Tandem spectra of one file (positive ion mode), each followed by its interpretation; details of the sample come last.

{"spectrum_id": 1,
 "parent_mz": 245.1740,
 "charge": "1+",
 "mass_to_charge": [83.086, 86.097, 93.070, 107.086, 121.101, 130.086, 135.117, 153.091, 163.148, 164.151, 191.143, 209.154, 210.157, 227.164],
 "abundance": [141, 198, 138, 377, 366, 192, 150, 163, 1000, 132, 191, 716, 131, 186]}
Mass differences fit H2O to 227.164, 2 H2O to 209.154, 3 H2O to 191.143. Small ions: 86.097 C5H12N+, 83.086 C6H11+. Retention 2.4 min.

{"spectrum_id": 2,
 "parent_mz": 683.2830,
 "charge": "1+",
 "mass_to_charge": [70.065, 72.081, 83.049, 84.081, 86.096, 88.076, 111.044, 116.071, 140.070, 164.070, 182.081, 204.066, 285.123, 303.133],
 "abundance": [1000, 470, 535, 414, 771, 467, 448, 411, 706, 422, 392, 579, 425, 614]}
Small ions: 116.071 C5H10NO2+, 88.076 C4H10NO+, 86.096 C5H12N+, 84.081 C5H10N+, 72.081 C4H10N+, 70.065 C4H8N+. Retention 2.4 min.

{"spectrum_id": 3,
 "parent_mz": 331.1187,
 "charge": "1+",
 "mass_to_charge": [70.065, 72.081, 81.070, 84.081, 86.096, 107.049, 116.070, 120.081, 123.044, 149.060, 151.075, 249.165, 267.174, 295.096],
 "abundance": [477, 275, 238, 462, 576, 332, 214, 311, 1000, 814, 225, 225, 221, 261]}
Small ions: 120.081 C8H10N+, 116.070 C5H10NO2+, 86.096 C5H12N+, 84.081 C5H10N+, 81.070 C6H9+, 72.081 C4H10N+, 70.065 C4H8N+. Tentative formulas, best first: C19H15N4O2+ 0.19. Retention 2.4 min.

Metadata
Organism or sample type: Mus musculus
Instrument: Q Exactive
Preparation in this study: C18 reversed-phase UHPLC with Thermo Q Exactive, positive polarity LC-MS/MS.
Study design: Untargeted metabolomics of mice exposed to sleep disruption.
Strain: C57BL/6N
Method: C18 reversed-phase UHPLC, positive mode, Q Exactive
Treatment: sleep disruption (group not specified)
Dataset: ONR MouseStudy
Tags: Sleep disruption
Repository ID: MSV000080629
